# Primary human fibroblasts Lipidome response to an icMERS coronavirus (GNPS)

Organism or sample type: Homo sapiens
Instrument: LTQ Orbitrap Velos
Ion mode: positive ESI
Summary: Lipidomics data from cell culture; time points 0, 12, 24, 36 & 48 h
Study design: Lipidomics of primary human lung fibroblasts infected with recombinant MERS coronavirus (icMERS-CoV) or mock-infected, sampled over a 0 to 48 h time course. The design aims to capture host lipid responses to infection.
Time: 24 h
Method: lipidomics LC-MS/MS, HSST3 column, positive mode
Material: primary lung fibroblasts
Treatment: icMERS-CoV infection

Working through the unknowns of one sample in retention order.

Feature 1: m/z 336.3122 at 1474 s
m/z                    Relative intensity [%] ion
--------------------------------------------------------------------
112.0618               47
224.1867               46                     C11H22N5+
336.3120               100                    precursor
Call: [M+H]+ of C19H37N5; best candidate, uncertain: CC(C)(C)CC(C)(C)Nc1ncnc(NC(C)(C)CC(C)(C)C)n1.
Ranked candidates for C19H37N5 [M+H]+: CC(C)(C)CC(C)(C)Nc1ncnc(NC(C)(C)CC(C)(C)C)n1 0.51 | 2-N,4-N-bis(2-ethylhexyl)-1,3,5-triazine-2,4-diamine, CCCCC(CC)CNc1ncnc(NCC(CC)CCCC)n1 0.06 | CCC(C)(C)C(C)(C)Nc1ncnc(NC(C)(C)C(C)(C)CC)n1 0.03 | not listed 0.40

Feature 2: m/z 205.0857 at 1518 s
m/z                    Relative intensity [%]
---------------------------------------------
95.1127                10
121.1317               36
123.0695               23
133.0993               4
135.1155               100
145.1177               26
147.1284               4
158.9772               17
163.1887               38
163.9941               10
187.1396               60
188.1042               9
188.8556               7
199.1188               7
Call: Ion formula C12H13O3+; adduct and structure open. This scan alone may not settle the call. Much of the strong signal is not assigned to this ion.

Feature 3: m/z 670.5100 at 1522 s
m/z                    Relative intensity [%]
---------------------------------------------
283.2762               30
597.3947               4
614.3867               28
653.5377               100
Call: Ion formula C34H72NO11+; adduct and structure open. This scan alone may not settle the call. Much of the strong signal is not assigned to this ion.

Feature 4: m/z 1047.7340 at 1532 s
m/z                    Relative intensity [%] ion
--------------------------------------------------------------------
104.1069               62                     C5H14NO+
184.0730               85                     C5H15NO4P+
506.3592               17
524.3698               100
Call: Ion formula C52H109N2O14P2+; adduct and structure open. Class: Glycerophospholipids.

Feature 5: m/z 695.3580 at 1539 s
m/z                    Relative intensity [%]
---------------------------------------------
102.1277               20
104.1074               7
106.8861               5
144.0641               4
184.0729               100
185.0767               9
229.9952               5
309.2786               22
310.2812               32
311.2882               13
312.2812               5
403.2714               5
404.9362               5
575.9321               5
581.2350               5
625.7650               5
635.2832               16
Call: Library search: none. No confident formula. Low-mass fragments fit 104.1074 C5H14NO+, 102.1277 C6H16N+.

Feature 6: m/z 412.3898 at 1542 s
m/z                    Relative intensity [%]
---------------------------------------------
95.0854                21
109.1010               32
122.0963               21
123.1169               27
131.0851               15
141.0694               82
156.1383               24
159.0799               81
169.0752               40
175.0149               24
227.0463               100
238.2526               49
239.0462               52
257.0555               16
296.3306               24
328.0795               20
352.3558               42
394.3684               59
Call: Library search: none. No confident formula. Low-mass fragments fit 141.0694 C11H9+, 131.0851 C10H11+, 123.1169 C9H15+, 122.0963 C8H12N+, 109.1010 C8H13+, 95.0854 C7H11+.

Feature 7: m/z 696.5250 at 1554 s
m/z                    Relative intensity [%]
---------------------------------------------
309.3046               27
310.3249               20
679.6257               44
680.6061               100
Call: Likely inorganic or metal-containing ion.

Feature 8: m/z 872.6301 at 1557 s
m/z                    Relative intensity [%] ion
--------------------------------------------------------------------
171.1374               94                     C10H19O2+
227.1997               100                    C14H27O2+
309.2778               13                     C20H37O2+
Call: Tentatively CCCCCCCCCCCC(=O)OCCOCCOCCOCCOCCOCCOCCOCCOCCOCCOCCOCCOC(=O)CCCCCCC or a related isomer (C44H86O15, [M+NH4]+).
Ranked candidates for C44H86O15 [M+NH4]+: CCCCCCCCCCCC(=O)OCCOCCOCCOCCOCCOCCOCCOCCOCCOCCOCCOCCOC(=O)CCCCCCC 0.44 | CCCCCCCCCCCC(=O)OCCOCCOCCOCCOCCOCCOCCOCCOCCOCCOCCOCCOC(=O)C(CC)CCCC 0.03 | not listed 0.53

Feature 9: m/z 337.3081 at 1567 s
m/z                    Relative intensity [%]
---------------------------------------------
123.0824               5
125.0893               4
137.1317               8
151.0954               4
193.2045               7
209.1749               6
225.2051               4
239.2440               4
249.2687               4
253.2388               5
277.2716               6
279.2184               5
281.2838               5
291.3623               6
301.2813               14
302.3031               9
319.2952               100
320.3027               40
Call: Ion formula C22H41O2+; adduct and structure open. This scan alone may not settle the call.

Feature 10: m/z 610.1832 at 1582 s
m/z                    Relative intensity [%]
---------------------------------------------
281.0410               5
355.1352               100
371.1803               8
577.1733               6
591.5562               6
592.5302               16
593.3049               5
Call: Likely siloxane background ion. This scan alone may not settle the call.

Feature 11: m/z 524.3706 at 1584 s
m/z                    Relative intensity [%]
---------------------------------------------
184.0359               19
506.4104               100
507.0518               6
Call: Ion formula C26H55NO7P+; adduct and structure open. This scan alone may not settle the call. Much of the strong signal is not assigned to this ion.

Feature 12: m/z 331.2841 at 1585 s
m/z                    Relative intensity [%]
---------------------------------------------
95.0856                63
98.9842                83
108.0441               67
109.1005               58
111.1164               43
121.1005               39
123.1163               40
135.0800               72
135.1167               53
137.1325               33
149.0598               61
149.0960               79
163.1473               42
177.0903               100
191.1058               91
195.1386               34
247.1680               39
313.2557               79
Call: Tentative composition C19H39O4+. This scan alone may not settle the call.

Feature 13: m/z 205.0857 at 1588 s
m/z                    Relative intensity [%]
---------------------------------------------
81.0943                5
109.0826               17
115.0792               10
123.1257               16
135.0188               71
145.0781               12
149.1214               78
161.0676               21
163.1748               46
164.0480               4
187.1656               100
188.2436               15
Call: Ion formula C12H13O3+; adduct and structure open. This scan alone may not settle the call. Much of the strong signal is not assigned to this ion.

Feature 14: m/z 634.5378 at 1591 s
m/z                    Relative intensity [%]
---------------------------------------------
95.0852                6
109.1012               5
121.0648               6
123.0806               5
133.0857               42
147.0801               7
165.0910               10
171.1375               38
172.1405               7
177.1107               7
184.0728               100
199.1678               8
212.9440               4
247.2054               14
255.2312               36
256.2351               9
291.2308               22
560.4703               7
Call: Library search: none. No confident formula. Low-mass fragments fit 109.1012 C8H13+, 95.0852 C7H11+.

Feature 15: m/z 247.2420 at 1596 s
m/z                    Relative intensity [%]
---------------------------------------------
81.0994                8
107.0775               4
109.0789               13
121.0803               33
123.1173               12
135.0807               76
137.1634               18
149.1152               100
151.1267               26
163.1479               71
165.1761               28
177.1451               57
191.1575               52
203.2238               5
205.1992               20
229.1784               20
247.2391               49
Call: Ion formula C18H31+; adduct and structure open. This scan alone may not settle the call. Much of the strong signal is not assigned to this ion.
